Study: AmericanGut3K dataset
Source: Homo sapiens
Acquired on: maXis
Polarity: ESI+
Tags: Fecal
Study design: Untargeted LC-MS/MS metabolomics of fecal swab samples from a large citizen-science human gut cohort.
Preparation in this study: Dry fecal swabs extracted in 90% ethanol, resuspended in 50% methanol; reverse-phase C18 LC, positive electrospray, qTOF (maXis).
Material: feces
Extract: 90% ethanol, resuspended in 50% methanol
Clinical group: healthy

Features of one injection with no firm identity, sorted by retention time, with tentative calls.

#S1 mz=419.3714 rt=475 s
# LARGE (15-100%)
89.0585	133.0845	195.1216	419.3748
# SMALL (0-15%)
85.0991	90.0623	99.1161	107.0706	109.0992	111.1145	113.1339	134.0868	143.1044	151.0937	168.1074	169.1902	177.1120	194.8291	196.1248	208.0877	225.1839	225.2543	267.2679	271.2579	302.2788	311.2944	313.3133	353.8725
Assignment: [M+H]+ of C24H50O5; a weak lead is 2-[2-[2-(2-hexadecoxyethoxy)ethoxy]ethoxy]ethanol, CCCCCCCCCCCCCCCCOCCOCCOCCOCCO or something close to it. A better scan would help confirm this.
Structure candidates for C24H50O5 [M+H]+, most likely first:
- 2-[2-[2-(2-hexadecoxyethoxy)ethoxy]ethoxy]ethanol, CCCCCCCCCCCCCCCCOCCOCCOCCOCCO: 0.61
- other: 0.39
Assigned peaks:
- 99.1161 C7H15+
- 107.0706 C4H11O3+
- 195.1216 C8H19O5+
- 225.1839 C14H25O2+
- 419.3748 C24H51O5+ precursor

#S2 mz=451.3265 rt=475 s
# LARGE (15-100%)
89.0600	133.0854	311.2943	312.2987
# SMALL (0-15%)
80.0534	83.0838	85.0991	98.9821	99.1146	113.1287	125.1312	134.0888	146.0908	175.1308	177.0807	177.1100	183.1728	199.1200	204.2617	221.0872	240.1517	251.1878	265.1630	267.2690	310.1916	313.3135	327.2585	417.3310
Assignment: Small ions: 89.0600 C4H9O2+. Commonly read as 89.0600 (polyethylene glycol unit), though other structures fit. Candidate ion formulas, none certain: C23H47O8+ 0.49.

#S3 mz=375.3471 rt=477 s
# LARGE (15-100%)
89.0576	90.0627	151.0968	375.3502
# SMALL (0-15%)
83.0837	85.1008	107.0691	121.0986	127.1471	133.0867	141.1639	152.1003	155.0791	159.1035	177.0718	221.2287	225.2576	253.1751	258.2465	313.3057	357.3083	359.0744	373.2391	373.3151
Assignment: The ion is C22H47O4+. A better scan would help confirm this.

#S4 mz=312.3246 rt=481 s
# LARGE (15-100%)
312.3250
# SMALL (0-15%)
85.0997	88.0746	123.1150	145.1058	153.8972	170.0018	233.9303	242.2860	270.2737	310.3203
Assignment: The ion is C20H42NO+. A better scan would help confirm this.

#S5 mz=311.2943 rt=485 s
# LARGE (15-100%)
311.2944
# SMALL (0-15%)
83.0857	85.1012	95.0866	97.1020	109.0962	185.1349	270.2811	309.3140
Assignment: The ion is C20H39O2+. A better scan would help confirm this.

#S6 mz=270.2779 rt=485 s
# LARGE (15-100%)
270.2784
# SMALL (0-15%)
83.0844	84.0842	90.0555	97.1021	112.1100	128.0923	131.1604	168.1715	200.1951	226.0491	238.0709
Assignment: The ion is C17H36NO+. A better scan would help confirm this.

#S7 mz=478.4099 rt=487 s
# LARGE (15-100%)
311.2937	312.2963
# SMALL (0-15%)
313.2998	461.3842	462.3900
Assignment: The ion is C26H56NO6+. Much of the strong signal is not assigned to this ion.

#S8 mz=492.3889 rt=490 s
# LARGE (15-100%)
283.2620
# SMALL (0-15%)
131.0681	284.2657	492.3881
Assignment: Likely 2-[2-[2-(2-octadecanoyloxyethoxy)ethoxy]ethoxy]acetic acid, CCCCCCCCCCCCCCCCCC(=O)OCCOCCOCCOCC(=O)O or a close isomer (C26H50O7, [M+NH4]+). A better scan would help confirm this.
Structure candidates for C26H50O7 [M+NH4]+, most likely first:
- 2-[2-[2-(2-octadecanoyloxyethoxy)ethoxy]ethoxy]acetic acid, CCCCCCCCCCCCCCCCCC(=O)OCCOCCOCCOCC(=O)O: 0.72
- other: 0.28
Assigned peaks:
- 283.2620 C18H35O2+
- 492.3881 C26H54NO7+ precursor

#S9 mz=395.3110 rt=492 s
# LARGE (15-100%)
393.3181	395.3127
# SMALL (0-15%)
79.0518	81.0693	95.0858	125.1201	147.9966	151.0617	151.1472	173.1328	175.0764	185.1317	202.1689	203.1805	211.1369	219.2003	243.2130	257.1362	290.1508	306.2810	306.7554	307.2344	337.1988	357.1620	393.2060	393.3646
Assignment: Ion formula probably C22H44NaO4+. This ion alone may not settle the call.

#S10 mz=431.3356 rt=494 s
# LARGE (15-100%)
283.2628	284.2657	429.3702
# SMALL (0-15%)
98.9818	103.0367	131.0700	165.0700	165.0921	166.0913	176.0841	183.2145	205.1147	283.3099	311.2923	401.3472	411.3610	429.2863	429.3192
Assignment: Ion formula probably C24H47O6+. A better scan would help confirm this.
Assigned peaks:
- 283.2628 C18H35O2+

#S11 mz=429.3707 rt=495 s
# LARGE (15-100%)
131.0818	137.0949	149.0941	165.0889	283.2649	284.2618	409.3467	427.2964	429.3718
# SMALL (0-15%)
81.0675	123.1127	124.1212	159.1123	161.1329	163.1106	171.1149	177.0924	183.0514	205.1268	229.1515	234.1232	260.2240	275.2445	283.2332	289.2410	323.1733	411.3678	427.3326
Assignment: The ion is C29H49O2+. A better scan would help confirm this. Much of the strong signal is not assigned to this ion.

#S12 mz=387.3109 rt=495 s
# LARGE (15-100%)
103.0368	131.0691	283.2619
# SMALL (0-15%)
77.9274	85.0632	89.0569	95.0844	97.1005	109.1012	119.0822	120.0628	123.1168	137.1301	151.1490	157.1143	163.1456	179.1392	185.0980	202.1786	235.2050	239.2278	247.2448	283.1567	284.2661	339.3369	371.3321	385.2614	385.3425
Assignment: Ion formula probably C22H43O5+.
Assigned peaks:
- 95.0844 C7H11+
- 97.1005 C7H13+
- 109.1012 C8H13+
- 123.1168 C9H15+
- 131.0691 C6H11O3+
- 283.2619 C18H35O2+

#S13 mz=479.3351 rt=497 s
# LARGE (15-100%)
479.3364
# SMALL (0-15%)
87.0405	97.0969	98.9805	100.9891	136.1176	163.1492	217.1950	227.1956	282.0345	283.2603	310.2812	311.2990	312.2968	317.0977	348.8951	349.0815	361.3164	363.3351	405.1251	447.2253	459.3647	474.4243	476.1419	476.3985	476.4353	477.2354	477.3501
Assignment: Ion formula probably C26H48NaO6+. This ion alone may not settle the call.

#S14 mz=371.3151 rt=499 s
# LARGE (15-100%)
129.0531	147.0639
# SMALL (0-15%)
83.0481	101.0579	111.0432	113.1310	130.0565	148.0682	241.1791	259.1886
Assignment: The ion is C22H43O4+. A better scan would help confirm this.

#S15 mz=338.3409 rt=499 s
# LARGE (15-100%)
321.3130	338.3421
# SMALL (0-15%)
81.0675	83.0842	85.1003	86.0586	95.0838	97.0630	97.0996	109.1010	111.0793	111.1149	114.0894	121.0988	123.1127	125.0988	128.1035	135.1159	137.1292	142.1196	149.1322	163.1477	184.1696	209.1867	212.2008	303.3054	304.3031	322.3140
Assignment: The ion is C22H44NO+. A better scan would help confirm this.

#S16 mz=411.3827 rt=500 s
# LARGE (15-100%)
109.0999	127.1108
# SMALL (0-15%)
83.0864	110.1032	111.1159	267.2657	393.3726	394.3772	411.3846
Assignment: The ion is C26H51O3+. A better scan would help confirm this.

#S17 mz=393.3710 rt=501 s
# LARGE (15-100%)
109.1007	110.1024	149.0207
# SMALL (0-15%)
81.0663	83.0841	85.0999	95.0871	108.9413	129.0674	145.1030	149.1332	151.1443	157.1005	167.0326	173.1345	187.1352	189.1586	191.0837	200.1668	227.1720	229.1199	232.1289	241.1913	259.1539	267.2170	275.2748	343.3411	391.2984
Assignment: Ion formula probably C26H49O2+. A better scan would help confirm this.
Assigned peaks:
- 109.1007 C8H13+
- 149.1332 C11H17+

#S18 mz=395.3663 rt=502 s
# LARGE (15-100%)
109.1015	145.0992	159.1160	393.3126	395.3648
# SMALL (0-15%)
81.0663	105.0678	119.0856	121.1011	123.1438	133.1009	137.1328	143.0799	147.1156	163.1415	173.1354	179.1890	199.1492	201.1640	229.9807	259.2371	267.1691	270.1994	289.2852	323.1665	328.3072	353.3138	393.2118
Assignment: Ion formula probably C29H47+.

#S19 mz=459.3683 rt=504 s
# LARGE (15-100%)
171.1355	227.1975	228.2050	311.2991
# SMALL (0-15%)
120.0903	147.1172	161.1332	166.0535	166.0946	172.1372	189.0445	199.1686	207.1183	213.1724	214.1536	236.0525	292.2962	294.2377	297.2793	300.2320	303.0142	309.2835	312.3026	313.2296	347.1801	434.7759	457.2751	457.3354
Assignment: Ion formula probably C26H51O6+. A better scan would help confirm this. Much of the strong signal is not assigned to this ion.
